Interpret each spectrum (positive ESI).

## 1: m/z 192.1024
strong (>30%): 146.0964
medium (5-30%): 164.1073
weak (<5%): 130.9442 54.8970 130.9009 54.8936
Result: Ion formula probably C11H14NO2+. May be an in-source fragment. Eluted at 3.2 min.
Fragment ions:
- 146.0964 = C10H12N+ (CH2O2 lost)
- 164.1073 = C10H14NO+ (CO lost)

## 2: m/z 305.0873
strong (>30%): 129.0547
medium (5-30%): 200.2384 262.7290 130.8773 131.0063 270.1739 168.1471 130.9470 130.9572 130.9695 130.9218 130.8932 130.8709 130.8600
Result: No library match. No formula scored well. Precursor loses C6H8O6 to 129.0547. Eluted at 2.5 min.

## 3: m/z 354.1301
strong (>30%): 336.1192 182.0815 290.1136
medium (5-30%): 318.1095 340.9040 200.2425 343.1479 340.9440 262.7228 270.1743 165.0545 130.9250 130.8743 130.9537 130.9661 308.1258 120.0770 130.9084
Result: Ion formula probably C15H20N3O7+. This scan alone may not settle the call. Eluted at 2.1 min.
Fragment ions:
- 120.0770 = C3H10N3O2+
- 165.0545 = C9H9O3+ (C6H11N3O4 lost)
- 182.0815 = C9H12NO3+ (C6H8N2O4 lost)
- 290.1136 = C14H16N3O4+ (CH2O2 + H2O lost)
- 336.1192 = C15H18N3O6+ (H2O lost)

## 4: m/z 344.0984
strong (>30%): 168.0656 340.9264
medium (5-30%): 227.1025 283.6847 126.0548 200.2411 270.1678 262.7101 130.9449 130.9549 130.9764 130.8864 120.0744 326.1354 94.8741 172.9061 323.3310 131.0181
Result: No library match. No formula scored well. Precursor loses C6H8O6 to 168.0656. Eluted at 2.0 min.

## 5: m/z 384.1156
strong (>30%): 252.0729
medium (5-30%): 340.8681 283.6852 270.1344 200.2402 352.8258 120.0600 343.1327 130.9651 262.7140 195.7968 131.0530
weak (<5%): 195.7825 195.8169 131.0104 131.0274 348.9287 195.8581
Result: [M+H]+ of C14H17N5O8, probably S-N6-succinyladenosine, O=C(O)CC(Nc1ncnc2c1ncn2C1OC(CO)C(O)C1O)C(=O)O. This scan alone may not settle the call. Eluted at 3.1 min.
Chance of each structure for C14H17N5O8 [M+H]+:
- S-N6-succinyladenosine, O=C(O)CC(Nc1ncnc2c1ncn2C1OC(CO)C(O)C1O)C(=O)O: 76%
- something else: 24%
Fragment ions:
- 252.0729 = C9H10N5O4+ from *n1cnc2c(NC(CC(=O)O)C(=O)O)ncnc21

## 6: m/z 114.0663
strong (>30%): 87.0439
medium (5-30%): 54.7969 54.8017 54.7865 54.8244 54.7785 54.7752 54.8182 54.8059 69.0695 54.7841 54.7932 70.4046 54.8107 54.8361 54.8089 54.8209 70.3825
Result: The ion is C4H8N3O+. This scan alone may not settle the call. Some main peaks are unassigned, so the spectrum may be mixed. Eluted at 2.6 min.

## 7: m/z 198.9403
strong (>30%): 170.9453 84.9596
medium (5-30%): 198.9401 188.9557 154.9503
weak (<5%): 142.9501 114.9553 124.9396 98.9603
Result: Likely inorganic or metal-containing ion. Eluted at 0.9 min.

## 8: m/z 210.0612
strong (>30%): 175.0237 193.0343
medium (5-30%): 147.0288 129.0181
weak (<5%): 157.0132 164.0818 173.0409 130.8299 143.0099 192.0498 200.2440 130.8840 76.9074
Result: [M+NH4]+ of C6H8O7, probably Citric acid, O=C(O)CC(O)(CC(=O)O)C(=O)O. Likely class: Carboxylic acids and derivatives. Eluted at 1.1 min.
Chance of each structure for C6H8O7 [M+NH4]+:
- Citric acid, O=C(O)CC(O)(CC(=O)O)C(=O)O: 78%
- Isocitric acid, O=C(O)CC(C(=O)O)C(O)C(=O)O: 3%
- something else: 19%
Fragment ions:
- 129.0181 = C5H5O4+ (CH7NO3 lost)
- 147.0288 = C5H7O5+ (CH5NO2 lost)
- 157.0132 = C6H5O5+ (2 H2O + NH3 lost)
- 175.0237 = C6H7O6+ (H2O + NH3 lost)
- 193.0343 = C6H9O7+ (NH3 lost)

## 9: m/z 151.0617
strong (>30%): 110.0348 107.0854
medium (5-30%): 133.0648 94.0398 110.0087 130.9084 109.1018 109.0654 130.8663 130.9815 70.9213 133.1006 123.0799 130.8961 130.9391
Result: The ion is C6H7N4O+. This scan alone may not settle the call. Eluted at 1.8 min.
Fragment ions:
- 94.0398 = C4H4N3+ (C2H3NO lost)
- 110.0348 = C4H4N3O+ (C2H3N lost)

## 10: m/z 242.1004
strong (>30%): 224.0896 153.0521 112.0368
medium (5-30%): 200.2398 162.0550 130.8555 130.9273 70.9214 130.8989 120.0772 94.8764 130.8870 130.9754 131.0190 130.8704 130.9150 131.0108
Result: [M+Na]+ of C9H17NO5, probably pantothenic acid, CC(C)(CO)C(O)C(=O)NCCC(=O)O. Eluted at 2.7 min.
Chance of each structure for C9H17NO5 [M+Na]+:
- pantothenic acid, CC(C)(CO)C(O)C(=O)NCCC(=O)O: 81%
- something else: 19%
Fragment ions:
- 112.0368 = C3H7NNaO2+ (C6H10O3 lost)
- 120.0772 = C6H11NNa+ (C3H6O5 lost)
- 153.0521 = C6H10NaO3+ (C3H7NO2 lost)
- 224.0896 = C9H15NNaO4+ (H2O lost)

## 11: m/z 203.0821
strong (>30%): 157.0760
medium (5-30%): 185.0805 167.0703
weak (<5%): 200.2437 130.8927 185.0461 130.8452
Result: Likely formula C11H10N2O2 ([M+H]+, ion C11H11N2O2+). This scan alone may not settle the call. Eluted at 1.7 min.
Fragment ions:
- 157.0760 = C10H9N2+ (CH2O2 lost)

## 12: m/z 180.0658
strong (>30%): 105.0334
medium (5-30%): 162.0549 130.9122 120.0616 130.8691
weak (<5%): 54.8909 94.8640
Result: [M+H]+ of C9H9NO3; a weak lead is Hippuric acid, O=C(O)CNC(=O)c1ccccc1 or something close to it. Likely class: Benzene and substituted derivatives. Eluted at 2.4 min.
Chance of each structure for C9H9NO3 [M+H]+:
- Hippuric acid, O=C(O)CNC(=O)c1ccccc1: 39%
- something else: 61%
Fragment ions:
- 105.0334 = C7H5O+ (C2H5NO2 lost)
- 162.0549 = C9H8NO2+ (H2O lost)

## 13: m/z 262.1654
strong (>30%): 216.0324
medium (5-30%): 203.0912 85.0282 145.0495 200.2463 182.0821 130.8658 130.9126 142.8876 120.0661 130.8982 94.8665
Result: Ion formula probably C12H24NO5+. This scan alone may not settle the call. Some main peaks are unassigned, so the spectrum may be mixed. Eluted at 1.7 min.

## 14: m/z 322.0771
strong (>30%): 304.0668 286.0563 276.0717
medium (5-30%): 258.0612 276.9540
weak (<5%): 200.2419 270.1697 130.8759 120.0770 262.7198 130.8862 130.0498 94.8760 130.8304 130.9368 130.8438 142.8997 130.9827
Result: Likely formula C11H15NO10 ([M+H]+, ion C11H16NO10+). Eluted at 1.1 min.

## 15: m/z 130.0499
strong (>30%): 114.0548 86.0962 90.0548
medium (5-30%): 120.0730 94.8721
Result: Likely formula C5H7NO3 ([M+H]+, ion C5H8NO3+). Eluted at 1.2 min.

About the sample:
Source: Homo sapiens
Instrument: LTQ Orbitrap
Study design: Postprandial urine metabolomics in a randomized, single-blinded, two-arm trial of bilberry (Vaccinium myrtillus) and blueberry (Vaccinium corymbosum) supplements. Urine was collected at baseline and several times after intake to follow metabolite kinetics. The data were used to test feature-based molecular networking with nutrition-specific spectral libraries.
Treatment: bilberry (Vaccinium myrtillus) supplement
Material: urine
Time: 360 min
Method: positive ionization, DDA, LTQ Orbitrap
Title: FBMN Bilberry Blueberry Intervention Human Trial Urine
